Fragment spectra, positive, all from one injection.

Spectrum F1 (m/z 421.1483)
109.065: 8 = C7H9O+
227.107: 9 = C15H15O2+
255.101: 7 = C16H15O3+
255.139: 7 = C17H19O2+
257.117: 7 = C16H17O3+
267.138: 7 = C18H19O2+
269.117: 10 = C17H17O3+
269.149: 8
283.133: 10 = C18H19O3+
297.113: 8 = C18H17O4+
297.150: 8 = C19H21O3+
311.128: 8 = C19H19O4+
329.139: 10 = C19H21O5+ (loss of C2H4O4)
339.123: 9 = C20H19O5+ (loss of CH6O4)
357.131: 14
357.175: 11
375.141: 10
385.129: 10 = C21H21O7+ (loss of 2 H2O)
385.173: 10
403.133: 21
403.188: 14
421.148: 100 = precursor
-> Best ion formula, uncertain: C21H25O9+. A better scan would help confirm this. Estimated probability 0.79. RT 4.8 min.

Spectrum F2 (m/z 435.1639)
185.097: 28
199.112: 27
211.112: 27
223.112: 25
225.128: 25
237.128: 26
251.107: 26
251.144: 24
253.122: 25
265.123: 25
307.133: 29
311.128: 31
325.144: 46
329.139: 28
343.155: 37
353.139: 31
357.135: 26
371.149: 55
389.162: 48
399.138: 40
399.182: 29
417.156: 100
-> Losses from the precursor: CH2O2 + H2O to 371.149. RT 4.8 min.

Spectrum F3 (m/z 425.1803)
173.096: 48 = C12H13O+
211.112: 51 = C15H15O+
213.128: 49 = C15H17O+
215.108: 51
255.103: 51
255.138: 53 = C17H19O2+
269.118: 46
283.133: 49 = C18H19O3+
287.128: 47 = C17H19O4+
301.144: 51 = C18H21O4+
315.123: 71 = C18H19O5+
315.161: 57
343.117: 68 = C19H19O6+ (loss of C2H10O3)
343.154: 100 = C20H23O5+ (loss of CH6O4)
361.125: 77
361.168: 65
371.152: 51
379.135: 46
389.122: 56
389.164: 90
407.125: 84
407.178: 69
-> Best ion formula, uncertain: C21H29O9+. Estimated probability 0.58. RT 4.9 min.

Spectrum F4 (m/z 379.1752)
171.117: 31 = C13H15+
187.112: 28 = C13H15O+
199.112: 33 = C14H15O+
215.107: 32 = C14H15O2+
227.107: 38 = C15H15O2+
229.123: 32 = C15H17O2+
241.122: 47 = C16H17O2+
255.138: 32 = C17H19O2+
269.118: 45 = C17H17O3+
269.151: 30
273.113: 31 = C16H17O4+
287.129: 47 = C17H19O4+ (loss of C3H8O3)
297.113: 34 = C18H17O4+ (loss of C2H10O3)
315.123: 68 = C18H19O5+ (loss of C2H8O2)
315.160: 54 = C19H23O4+ (loss of CH2O2 + H2O)
333.134: 60 = C18H21O6+ (loss of C2H6O)
333.171: 33 = C19H25O5+ (loss of CH2O2)
343.118: 40
343.155: 48
361.128: 100
361.167: 62
379.178: 90 = precursor
-> Likely formula C20H26O7 ([M+H]+, ion C20H27O7+). Estimated probability 0.93. RT 4.9 min.

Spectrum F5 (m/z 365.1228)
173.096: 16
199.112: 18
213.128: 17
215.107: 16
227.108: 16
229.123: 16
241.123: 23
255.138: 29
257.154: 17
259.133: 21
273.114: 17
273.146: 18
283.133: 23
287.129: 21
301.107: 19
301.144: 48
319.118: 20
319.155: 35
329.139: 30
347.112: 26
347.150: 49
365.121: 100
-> Losses from the precursor: H2O to 347.112, CH2O2 to 319.118, CH2O2 + H2O to 301.107. RT 4.9 min.

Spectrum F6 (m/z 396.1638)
173.096: 43 = C12H13O+
199.112: 49 = C14H15O+
201.091: 44 = C13H13O2+
227.107: 44 = C15H15O2+
241.123: 45 = C16H17O2+
243.138: 43 = C16H19O2+
245.118: 47 = C15H17O3+
259.133: 53 = C16H19O3+
269.117: 57 = C17H17O3+
273.113: 62 = C16H17O4+
287.128: 82 = C17H19O4+
301.108: 43 = C17H17O5+ (loss of C2H9NO3)
305.139: 44 = C17H21O5+ (loss of C2H5NO3)
315.123: 76 = C18H19O5+ (loss of CH7NO3)
315.160: 68
319.118: 60 = C17H19O6+ (loss of C2H7NO2)
333.134: 100 = C18H21O6+ (loss of CH5NO2)
343.155: 49
351.145: 61
361.126: 81
361.166: 44
379.137: 96
-> Best ion formula, uncertain: C19H26NO8+. A better scan would help confirm this. Estimated probability 0.69. RT 4.9 min.

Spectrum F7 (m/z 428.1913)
229.123: 20 = C15H17O2+
241.122: 22
245.118: 19 = C15H17O3+
269.118: 21 = C17H17O3+
283.133: 21 = C18H19O3+
287.128: 25 = C17H19O4+
301.144: 35 = C18H21O4+
311.128: 23 = C19H19O4+
315.123: 21 = C18H19O5+
329.139: 51 = C19H21O5+ (loss of CH9NO4)
333.133: 22 = C18H21O6+ (loss of C2H9NO3)
347.112: 23 = C18H19O7+ (loss of C2H11NO2)
347.149: 67 = C19H23O6+ (loss of CH7NO3)
351.145: 20 = C18H23O7+ (loss of C2H7NO2)
357.133: 29 = C20H21O6+ (loss of H9NO3)
365.119: 20
365.161: 38
375.144: 62 = C20H23O7+ (loss of 2 H2O + NH3)
387.141: 25
393.116: 27
393.156: 100
411.170: 47
-> Likely formula C20H26O9 ([M+NH4]+, ion C20H30NO9+). Estimated probability 0.97. RT 5.0 min.

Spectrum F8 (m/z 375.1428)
105.070: 4 = C8H9+
157.102: 5 = C12H13+
173.097: 4 = C12H13O+
195.117: 4 = C15H15+
199.112: 4 = C14H15O+
209.133: 4 = C16H17+
215.107: 4 = C14H15O2+
225.129: 5
227.107: 4 = C15H15O2+
237.128: 4 = C17H17O+
255.138: 5 = C17H19O2+
265.160: 4
269.118: 6
269.155: 6 = C18H21O2+
283.133: 6 = C18H19O3+ (loss of C2H4O4)
311.128: 8 = C19H19O4+ (loss of CH2O2 + H2O)
311.164: 5
329.140: 9 = C19H21O5+ (loss of CH2O2)
329.176: 6
357.132: 11
357.169: 8
375.143: 100 = precursor
-> Likely formula C20H22O7 ([M+H]+, ion C20H23O7+). A better scan would help confirm this. Estimated probability 0.84. RT 5.2 min.

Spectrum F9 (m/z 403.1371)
157.102: 29 = C12H13+
173.096: 23 = C12H13O+
225.127: 25 = C16H17O+
239.143: 24 = C17H19O+
253.123: 27 = C17H17O2+
255.138: 25 = C17H19O2+
267.138: 26 = C18H19O2+
281.118: 31 = C18H17O3+
281.154: 34
285.112: 27 = C17H17O4+
295.133: 33
297.149: 26
299.128: 31 = C18H19O4+
299.165: 24
313.144: 42
323.165: 30
341.139: 43
341.176: 35
359.150: 58
369.173: 30
387.141: 100
387.191: 38
-> Likely formula C19H24O8 ([M+Na]+, ion C19H24NaO8+). This ion alone may not settle the call. Estimated probability 0.86. RT 5.2 min.

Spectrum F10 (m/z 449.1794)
95.049: 30 = C6H7O+
97.065: 29 = C6H9O+
107.086: 29 = C8H11+
135.081: 30 = C9H11O+
175.076: 28 = C11H11O2+
187.112: 33 = C13H15O+
209.133: 32 = C16H17+
227.107: 41 = C15H15O2+
229.123: 32 = C15H17O2+
241.123: 30 = C16H17O2+
297.150: 29
307.133: 39 = C20H19O3+
311.128: 35 = C19H19O4+
325.144: 36 = C20H21O4+
339.160: 38 = C21H23O4+
367.155: 51 = C22H23O5+ (loss of CH6O4)
371.150: 30 = C21H23O6+ (loss of C2H6O3)
385.163: 52
387.181: 28 = C22H27O6+ (loss of CH2O3)
413.162: 47
431.128: 33
431.175: 100
-> Likely formula C23H28O9 ([M+H]+, ion C23H29O9+). A better scan would help confirm this. Estimated probability 0.76. RT 5.2 min.

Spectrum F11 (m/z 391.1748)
149.023: 100 = C8H5O3+
167.034: 10 = C8H7O4+
253.123: 5 = C17H17O2+
281.119: 4
299.128: 5 = C18H19O4+ (loss of C3H8O3)
327.123: 7 = C19H19O5+ (loss of C2H8O2)
327.159: 7 = C20H23O4+ (loss of CH2O2 + H2O)
345.134: 6 = C19H21O6+ (loss of C2H6O)
345.168: 6
355.155: 7 = C21H23O5+ (loss of 2 H2O)
373.128: 9
373.167: 10
391.176: 32 = precursor
-> Likely formula C21H26O7 ([M+H]+, ion C21H27O7+). Estimated probability 0.76. RT 5.3 min.
Structure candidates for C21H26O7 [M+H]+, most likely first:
- Salvinorin B, COC(=O)C1CC(O)C(=O)C2C1(C)CCC1C(=O)OC(c3ccoc3)CC12C: 0.24
- C=C1CC23CC1(O)CCC2C12C=COC(O1)C(C)(C(=O)OC)C2C3C(=O)OC: 0.10
- CCOC(=O)C1CC(O)CC2C1C1CC3(OC(c4ccoc4)CC23C)C(=O)O1: 0.06
- other: 0.60

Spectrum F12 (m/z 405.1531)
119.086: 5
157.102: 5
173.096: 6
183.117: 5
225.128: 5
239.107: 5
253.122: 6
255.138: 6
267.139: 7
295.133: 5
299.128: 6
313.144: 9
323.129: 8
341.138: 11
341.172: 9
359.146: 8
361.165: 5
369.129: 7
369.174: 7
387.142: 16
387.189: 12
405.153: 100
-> Reads as calcium adduct ion (CaC15H29N2O8+). Estimated probability 0.69. RT 5.3 min.

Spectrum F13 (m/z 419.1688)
109.065: 6 = C7H9O+
119.086: 6 = C9H11+
131.086: 5 = C10H11+
157.101: 5 = C12H13+
189.091: 5 = C12H13O2+
197.096: 6 = C14H13O+
211.112: 6 = C15H15O+
227.106: 5 = C15H15O2+
253.122: 7 = C17H17O2+
267.138: 5 = C18H19O2+
309.147: 7
313.144: 7 = C19H21O4+
327.160: 7 = C20H23O4+ (loss of C2H4O4)
337.144: 5 = C21H21O4+ (loss of CH6O4)
341.139: 9 = C20H21O5+ (loss of C2H6O3)
355.154: 10 = C21H23O5+ (loss of CH2O2 + H2O)
357.169: 5 = C21H25O5+ (loss of CH2O3)
373.166: 9
383.146: 9
401.121: 5
401.161: 26 = C22H25O7+ (loss of H2O)
419.170: 100 = precursor
-> Best ion formula, uncertain: C22H27O8+. A better scan would help confirm this. Estimated probability 0.65. RT 5.3 min.

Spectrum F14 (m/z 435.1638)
107.086: 6 = C8H11+
137.060: 6 = C8H9O2+
145.102: 7 = C11H13+
173.097: 7 = C12H13O+
199.112: 7 = C14H15O+
211.112: 7 = C15H15O+
255.139: 8 = C17H19O2+
283.134: 7 = C18H19O3+
297.150: 7 = C19H21O3+
311.128: 9 = C19H19O4+
311.164: 6 = C20H23O3+
325.145: 10
343.155: 9 = C20H23O5+ (loss of C2H4O4)
353.140: 7
353.176: 8
371.145: 12
371.187: 7
389.160: 10 = C21H25O7+ (loss of CH2O2)
399.138: 8
417.151: 21
417.199: 7
435.165: 100 = precursor
-> Best ion formula, uncertain: C22H27O9+. Estimated probability 0.75. RT 5.4 min.

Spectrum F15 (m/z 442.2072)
229.123: 26 = C15H17O2+
283.134: 28 = C18H19O3+
297.149: 34 = C19H21O3+
301.144: 37 = C18H21O4+
315.123: 25 = C18H19O5+
315.159: 41 = C19H23O4+
329.139: 25 = C19H21O5+
333.134: 30 = C18H21O6+
343.118: 32 = C19H19O6+ (loss of C2H13NO3)
343.155: 62 = C20H23O5+ (loss of CH9NO4)
347.150: 39 = C19H23O6+ (loss of C2H9NO3)
361.127: 38
361.165: 79 = C20H25O6+ (loss of CH7NO3)
371.149: 29 = C21H23O6+ (loss of H9NO3)
379.134: 34
379.180: 35
389.160: 87 = C21H25O7+ (loss of 2 H2O + NH3)
401.161: 48
407.132: 51
407.177: 100
425.132: 29
425.183: 30
-> Likely formula C21H28O9 ([M+NH4]+, ion C21H32NO9+). Estimated probability 0.95. RT 5.4 min.

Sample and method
Source given for the study: environmental samples
Acquired on: Q Exactive
Run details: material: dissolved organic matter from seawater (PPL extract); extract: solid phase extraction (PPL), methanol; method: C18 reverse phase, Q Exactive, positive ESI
Data set: Lab ETNP 2017 and 2018
Tags: DOM, marine metabolomes
